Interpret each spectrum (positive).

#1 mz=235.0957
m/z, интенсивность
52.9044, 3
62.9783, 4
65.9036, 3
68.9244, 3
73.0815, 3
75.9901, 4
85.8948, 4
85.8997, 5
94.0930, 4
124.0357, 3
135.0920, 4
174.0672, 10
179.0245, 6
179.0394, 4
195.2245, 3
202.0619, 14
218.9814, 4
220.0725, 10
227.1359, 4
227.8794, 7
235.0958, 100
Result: Best ion formula, uncertain: C13H15O4+. Retention time: 1387 s.

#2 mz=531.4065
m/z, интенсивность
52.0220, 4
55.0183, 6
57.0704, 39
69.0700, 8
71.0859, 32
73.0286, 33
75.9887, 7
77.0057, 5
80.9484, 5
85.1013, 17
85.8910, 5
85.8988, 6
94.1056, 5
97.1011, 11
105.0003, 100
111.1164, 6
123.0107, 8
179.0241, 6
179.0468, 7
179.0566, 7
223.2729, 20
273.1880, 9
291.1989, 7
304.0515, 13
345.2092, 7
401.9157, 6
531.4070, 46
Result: [M+H]+ of C30H58O5S; probably CCCCCCCCCCCCOC(=O)CCSCCC(=O)OCCCCCCC(O)CCCCC or a near isomer. Retention time: 1293 s.
Chance of each structure for C30H58O5S [M+H]+: Didodecyl 3,3'-sulphinylbispropionate, CCCCCCCCCCCCOC(=O)CC[S+]([O-])CCC(=O)OCCCCCCCCCCCC 30% | CCCCCCCCCCCCOC(=O)CCSCCC(=O)OCCCCCCC(O)CCCCC 5% | CCCCCCCCCCCCOC(=O)CCSCC(O)C(=O)OCCCCCCCCCCCC 4% | CC(C)CCCCCCCCCOC(=O)CC[S+]([O-])CCC(=O)OCCCCCCCCCC(C)C (in silico) 3% | CCCCCCCCCCCCOC(=O)CCSCCC(=O)OCCCCCCCCCCCCO (in silico) 3% | something else 55%
Peak formulas, by exact mass: 55.0183 C3H3O+ | 57.0704 C4H9+ | 69.0700 C5H9+ | 71.0859 C5H11+ | 73.0286 C3H5O2+ | 77.0057 C2H5OS+ | 85.1013 C6H13+ | 97.1011 C7H13+ | 105.0003 C3H5O2S+ | 111.1164 C8H15+ | 123.0107 C3H7O3S+ | 273.1880 C15H29O2S+ | 291.1989 C15H31O3S+ | 345.2092 C18H33O4S+ | 531.4070 precursor

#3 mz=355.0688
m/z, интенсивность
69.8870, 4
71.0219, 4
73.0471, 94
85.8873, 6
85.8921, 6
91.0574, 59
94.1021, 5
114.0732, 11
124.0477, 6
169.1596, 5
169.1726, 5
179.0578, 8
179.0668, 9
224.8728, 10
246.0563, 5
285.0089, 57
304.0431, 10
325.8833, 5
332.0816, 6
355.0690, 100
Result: Reads as siloxane background ion. Retention time: 1262 s.

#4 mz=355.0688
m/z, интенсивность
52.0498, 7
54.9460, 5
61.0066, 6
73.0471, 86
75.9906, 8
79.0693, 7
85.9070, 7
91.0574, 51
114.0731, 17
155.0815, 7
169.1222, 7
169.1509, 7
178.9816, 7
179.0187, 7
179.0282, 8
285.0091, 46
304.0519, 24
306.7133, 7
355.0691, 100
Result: Reads as siloxane background ion. Retention time: 1306 s.

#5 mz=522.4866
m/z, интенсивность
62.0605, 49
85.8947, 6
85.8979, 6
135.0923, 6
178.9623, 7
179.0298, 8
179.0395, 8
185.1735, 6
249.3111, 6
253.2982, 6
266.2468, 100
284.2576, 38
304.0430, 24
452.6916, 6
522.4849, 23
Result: Best ion formula, uncertain: C33H64NO3+. Retention time: 1394 s.
Peak formulas, by exact mass: 62.0605 C2H8NO+ | 266.2468 C17H32NO+ | 284.2576 C17H34NO2+ | 522.4849 precursor

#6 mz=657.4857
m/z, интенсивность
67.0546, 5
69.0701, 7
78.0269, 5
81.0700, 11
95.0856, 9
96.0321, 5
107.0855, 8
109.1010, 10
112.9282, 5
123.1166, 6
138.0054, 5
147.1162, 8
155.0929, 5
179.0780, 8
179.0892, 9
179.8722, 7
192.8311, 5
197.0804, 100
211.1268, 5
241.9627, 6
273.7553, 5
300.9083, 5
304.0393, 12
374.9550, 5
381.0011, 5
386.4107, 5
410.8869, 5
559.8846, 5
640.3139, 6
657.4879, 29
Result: Fragments with one fitting formula: 147.1162 C11H15+, 123.1166 C9H15+, 109.1010 C8H13+, 107.0855 C8H11+, 95.0856 C7H11+, 81.0700 C6H9+, 69.0701 C5H9+. No confident formula. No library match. Retention time: 1305 s.

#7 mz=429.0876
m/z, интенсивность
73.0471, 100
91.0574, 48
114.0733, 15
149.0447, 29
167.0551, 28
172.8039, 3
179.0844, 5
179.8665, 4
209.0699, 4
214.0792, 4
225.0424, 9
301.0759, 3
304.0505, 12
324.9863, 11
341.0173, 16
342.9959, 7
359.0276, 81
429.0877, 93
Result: Reads as siloxane background ion. Retention time: 1246 s.

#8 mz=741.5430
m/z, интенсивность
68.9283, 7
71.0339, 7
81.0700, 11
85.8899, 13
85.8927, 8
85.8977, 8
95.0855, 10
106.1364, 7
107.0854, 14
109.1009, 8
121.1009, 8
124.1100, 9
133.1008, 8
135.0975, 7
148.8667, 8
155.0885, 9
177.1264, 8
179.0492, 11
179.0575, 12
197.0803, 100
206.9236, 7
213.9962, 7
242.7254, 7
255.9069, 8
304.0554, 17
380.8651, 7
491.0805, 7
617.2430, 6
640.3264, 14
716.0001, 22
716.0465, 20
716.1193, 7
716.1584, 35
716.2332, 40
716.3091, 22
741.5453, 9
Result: Fragments with one fitting formula: 133.1008 C10H13+, 121.1009 C9H13+, 109.1009 C8H13+, 107.0854 C8H11+, 95.0855 C7H11+, 81.0700 C6H9+. No confident formula. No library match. Retention time: 1399 s.

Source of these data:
Sample: run type: pooled QC; method: positive ionization, MS/MS, C18 HPLC-HRMS
Data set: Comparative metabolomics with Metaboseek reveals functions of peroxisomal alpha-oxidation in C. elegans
Keywords: metabolomics, C. elegans, alpha-oxidation, beta-oxidation, peroxisome, comparative
Accession: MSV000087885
